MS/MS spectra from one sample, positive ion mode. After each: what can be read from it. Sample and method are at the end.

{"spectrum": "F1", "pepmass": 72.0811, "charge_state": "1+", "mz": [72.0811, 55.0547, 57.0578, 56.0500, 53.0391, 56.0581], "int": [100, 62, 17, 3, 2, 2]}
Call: Ion formula C4H10N+; adduct and structure open. It comes off at 218 s.
Annotated peaks: 55.0547 = C4H7+ loss of NH3 | 56.0500 = C3H6N+ loss of CH4 | 72.0811 = C4H10N+ precursor

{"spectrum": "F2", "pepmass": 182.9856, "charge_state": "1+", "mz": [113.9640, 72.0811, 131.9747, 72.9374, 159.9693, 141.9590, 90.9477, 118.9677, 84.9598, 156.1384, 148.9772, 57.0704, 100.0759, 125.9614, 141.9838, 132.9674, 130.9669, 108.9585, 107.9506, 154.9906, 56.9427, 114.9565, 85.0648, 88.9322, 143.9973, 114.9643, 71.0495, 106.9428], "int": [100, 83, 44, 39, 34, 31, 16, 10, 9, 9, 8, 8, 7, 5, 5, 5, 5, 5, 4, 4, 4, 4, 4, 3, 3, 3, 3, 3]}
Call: Probably not a sample metabolite as such: iron adduct ion, FeC5H7N2O2+. It comes off at 214 s.

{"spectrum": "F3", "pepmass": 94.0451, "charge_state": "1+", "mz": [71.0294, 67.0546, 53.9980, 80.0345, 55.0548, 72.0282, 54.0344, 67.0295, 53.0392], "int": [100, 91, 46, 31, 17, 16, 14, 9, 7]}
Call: No confident formula. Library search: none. It comes off at 216 s.

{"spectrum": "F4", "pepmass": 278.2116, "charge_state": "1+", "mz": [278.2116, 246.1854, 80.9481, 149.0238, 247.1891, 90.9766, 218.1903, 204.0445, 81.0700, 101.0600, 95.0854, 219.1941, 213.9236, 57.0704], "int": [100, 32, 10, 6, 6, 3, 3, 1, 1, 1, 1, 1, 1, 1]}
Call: Tentative composition C17H28NO2+. The call may need more than this one scan. It comes off at 212 s.
Annotated peaks: 218.1903 = C15H24N+ loss of C2H4O2 | 246.1854 = C16H24NO+ loss of CH4O | 278.2116 = C17H28NO2+ precursor

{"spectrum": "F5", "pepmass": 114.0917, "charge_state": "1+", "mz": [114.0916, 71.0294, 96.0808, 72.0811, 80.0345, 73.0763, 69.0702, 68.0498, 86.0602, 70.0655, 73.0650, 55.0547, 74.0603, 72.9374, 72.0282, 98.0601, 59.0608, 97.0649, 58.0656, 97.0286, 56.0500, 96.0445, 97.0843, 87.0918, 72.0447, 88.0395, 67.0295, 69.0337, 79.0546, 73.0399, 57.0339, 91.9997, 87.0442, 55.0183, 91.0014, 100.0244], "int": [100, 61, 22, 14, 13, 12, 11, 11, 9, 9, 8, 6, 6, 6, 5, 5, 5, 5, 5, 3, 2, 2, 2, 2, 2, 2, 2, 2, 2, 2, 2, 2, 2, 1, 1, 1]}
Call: C6H12NO+; most likely C6H11NO as [M+H]+. No structure assigned. It comes off at 219 s.
Annotated peaks: 55.0547 = C4H7+ loss of C2H5NO | 58.0656 = C3H8N+ loss of C3H4O | 68.0498 = C4H6N+ loss of C2H6O | 69.0702 = C5H9+ loss of CH3NO | 70.0655 = C4H8N+ loss of C2H4O | 72.0811 = C4H10N+ loss of C2H2O | 73.0650 = C4H9O+ loss of C2H3N | 74.0603 = C3H8NO+ loss of C3H4 | 86.0602 = C4H8NO+ loss of C2H4 | 96.0808 = C6H10N+ loss of H2O | 97.0649 = C6H9O+ loss of NH3 | 98.0601 = C5H8NO+ loss of CH4 | 114.0916 = C6H12NO+ precursor

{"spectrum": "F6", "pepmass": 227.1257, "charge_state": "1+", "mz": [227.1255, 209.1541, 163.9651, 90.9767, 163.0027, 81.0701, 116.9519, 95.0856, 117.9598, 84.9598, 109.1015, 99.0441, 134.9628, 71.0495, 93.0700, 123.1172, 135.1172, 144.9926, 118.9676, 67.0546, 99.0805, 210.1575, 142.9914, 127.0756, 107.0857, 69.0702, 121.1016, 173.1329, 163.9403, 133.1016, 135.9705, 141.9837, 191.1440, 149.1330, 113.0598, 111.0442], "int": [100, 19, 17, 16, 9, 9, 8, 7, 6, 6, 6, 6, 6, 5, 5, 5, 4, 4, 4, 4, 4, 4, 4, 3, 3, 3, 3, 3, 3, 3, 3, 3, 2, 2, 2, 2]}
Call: Tentative composition C10H20NaO4+. It comes off at 212 s.

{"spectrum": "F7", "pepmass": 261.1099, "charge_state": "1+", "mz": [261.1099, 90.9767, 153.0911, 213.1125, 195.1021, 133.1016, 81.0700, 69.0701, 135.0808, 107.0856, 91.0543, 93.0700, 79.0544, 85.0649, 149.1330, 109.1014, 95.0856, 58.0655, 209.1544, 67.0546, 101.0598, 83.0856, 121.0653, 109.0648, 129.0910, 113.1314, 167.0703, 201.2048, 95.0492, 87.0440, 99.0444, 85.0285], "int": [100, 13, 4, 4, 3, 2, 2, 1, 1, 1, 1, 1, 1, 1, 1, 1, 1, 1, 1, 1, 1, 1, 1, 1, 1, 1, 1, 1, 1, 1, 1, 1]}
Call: C13H18NaO4+; most likely C13H18O4 as [M+Na]+. No structure assigned. Class: Benzene and substituted derivatives. This ion alone may not settle the call. It comes off at 217 s.
Annotated peaks: 67.0546 = C5H7+ | 69.0701 = C5H9+ | 79.0544 = C6H7+ | 81.0700 = C6H9+ | 83.0856 = C6H11+ | 85.0285 = C4H5O2+ | 85.0649 = C5H9O+ | 87.0440 = C4H7O2+ | 91.0543 = C7H7+ | 93.0700 = C7H9+ | 95.0492 = C6H7O+ | 95.0856 = C7H11+ | 99.0444 = C5H7O2+ | 101.0598 = C5H9O2+ | 107.0856 = C8H11+ | 109.0648 = C7H9O+ | 109.1014 = C8H13+ | 121.0653 = C8H9O+ | 129.0910 = C7H13O2+ | 133.1016 = C10H13+ | 135.0808 = C9H11O+ | 149.1330 = C11H17+ | 153.0911 = C9H13O2+ | 167.0703 = C9H11O3+ loss of C4H7NaO | 195.1021 = C11H15O3+ loss of C2H3NaO | 213.1125 = C11H17O4+ loss of C2HNa | 261.1099 = C13H18NaO4+ precursor

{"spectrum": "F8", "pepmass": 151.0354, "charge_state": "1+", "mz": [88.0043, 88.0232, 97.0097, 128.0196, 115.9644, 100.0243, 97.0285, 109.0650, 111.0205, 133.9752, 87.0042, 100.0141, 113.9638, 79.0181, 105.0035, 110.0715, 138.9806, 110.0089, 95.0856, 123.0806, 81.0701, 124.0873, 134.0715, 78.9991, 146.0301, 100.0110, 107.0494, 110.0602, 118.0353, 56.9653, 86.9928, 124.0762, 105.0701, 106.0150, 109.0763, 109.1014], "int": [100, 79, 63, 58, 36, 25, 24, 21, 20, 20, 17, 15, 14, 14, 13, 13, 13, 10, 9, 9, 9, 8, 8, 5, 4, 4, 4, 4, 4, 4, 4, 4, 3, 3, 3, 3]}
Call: By mass alone: 97.0285 C5H5O2+. No confident formula. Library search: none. It comes off at 214 s.

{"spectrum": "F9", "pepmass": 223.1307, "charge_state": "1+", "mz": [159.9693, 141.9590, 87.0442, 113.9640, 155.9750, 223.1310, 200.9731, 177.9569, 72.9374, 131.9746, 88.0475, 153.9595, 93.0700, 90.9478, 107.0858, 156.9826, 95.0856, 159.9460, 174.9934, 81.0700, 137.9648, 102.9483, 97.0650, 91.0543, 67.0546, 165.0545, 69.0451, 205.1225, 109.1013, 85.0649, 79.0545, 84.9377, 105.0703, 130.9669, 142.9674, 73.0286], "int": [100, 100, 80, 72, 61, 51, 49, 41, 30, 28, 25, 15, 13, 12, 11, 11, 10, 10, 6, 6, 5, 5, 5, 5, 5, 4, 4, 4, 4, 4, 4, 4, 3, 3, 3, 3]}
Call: Ion formula C11H20NaO3+; adduct and structure open. This ion alone may not settle the call. Much of the strong signal is not assigned to this ion. It comes off at 217 s.

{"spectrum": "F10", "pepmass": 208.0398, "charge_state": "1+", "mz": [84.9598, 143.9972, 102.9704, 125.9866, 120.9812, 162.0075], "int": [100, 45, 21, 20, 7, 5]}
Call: Probably not a sample metabolite as such: calcium adduct ion, CaC7H10N3O2+. It comes off at 215 s.

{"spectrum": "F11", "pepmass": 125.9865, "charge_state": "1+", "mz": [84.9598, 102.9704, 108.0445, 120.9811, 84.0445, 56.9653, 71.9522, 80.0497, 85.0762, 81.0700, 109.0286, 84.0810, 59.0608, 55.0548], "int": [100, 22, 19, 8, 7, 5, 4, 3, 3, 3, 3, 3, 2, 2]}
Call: Probably not a sample metabolite as such: calcium adduct ion, CaC3H4NO2+. It comes off at 219 s.

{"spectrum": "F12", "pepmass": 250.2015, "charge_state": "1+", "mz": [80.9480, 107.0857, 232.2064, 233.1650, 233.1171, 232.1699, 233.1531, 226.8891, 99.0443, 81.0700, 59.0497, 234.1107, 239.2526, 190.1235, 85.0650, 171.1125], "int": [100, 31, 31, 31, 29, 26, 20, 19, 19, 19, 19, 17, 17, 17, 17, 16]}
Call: By mass alone: 59.0497 C3H7O+. No confident formula. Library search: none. It comes off at 214 s.

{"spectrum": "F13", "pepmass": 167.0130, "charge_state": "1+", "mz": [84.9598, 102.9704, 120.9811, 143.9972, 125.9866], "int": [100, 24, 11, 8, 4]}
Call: Reads as inorganic or metal-containing ion. It comes off at 219 s.

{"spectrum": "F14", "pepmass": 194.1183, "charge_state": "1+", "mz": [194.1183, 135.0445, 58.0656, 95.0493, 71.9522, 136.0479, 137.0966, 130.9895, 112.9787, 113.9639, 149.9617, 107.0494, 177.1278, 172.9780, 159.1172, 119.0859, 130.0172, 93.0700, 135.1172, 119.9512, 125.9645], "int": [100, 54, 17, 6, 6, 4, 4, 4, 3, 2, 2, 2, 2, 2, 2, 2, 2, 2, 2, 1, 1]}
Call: C11H16NO2+; most likely C11H16NO2 as [M]+. No structure assigned. It comes off at 216 s.
Possible structures for C11H16NO2 [M]+ (probability): (4-carboxyphenyl)methyl-trimethylazanium, C[N+](C)(C)Cc1ccc(C(=O)O)cc1, p=0.48 | (3-carboxyphenyl)methyl-trimethylazanium, C[N+](C)(C)Cc1cccc(C(=O)O)c1, p=0.03 | something else, p=0.49
Annotated peaks: 58.0656 = C3H8N+ | 95.0493 = C6H7O+ loss of C5H9NO | 135.0445 = C8H7O2+ loss of C3H9N | 137.0966 = C9H13O+ loss of C2H3NO | 194.1183 = C11H16NO2+ precursor

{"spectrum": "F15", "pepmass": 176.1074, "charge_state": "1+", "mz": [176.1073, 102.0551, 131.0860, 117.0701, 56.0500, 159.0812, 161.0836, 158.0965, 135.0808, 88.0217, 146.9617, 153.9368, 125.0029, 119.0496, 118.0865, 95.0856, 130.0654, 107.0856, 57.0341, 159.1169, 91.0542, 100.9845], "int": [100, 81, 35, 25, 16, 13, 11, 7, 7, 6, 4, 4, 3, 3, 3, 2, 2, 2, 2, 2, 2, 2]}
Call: Tentative composition C11H14NO+. It comes off at 216 s.
Annotated peaks: 56.0500 = C3H6N+ | 117.0701 = C9H9+ loss of C2H5NO | 131.0860 = C10H11+ loss of CH3NO | 135.0808 = C9H11O+ loss of C2H3N | 158.0965 = C11H12N+ loss of H2O | 159.0812 = C11H11O+ loss of NH3 | 161.0836 = C10H11NO+• | 176.1073 = C11H14NO+ precursor

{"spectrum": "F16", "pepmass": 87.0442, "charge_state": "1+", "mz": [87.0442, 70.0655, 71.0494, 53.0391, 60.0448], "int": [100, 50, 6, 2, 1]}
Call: By mass alone: 71.0494 C4H7O+. No confident formula. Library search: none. It comes off at 213 s.

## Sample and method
Organism: Mus musculus
MS platform: Q Exactive
Sample: time: 10 weeks; material: blood plasma
Study: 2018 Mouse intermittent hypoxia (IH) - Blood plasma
Keywords: intermittent hypoxia, Blood plasma
Accession: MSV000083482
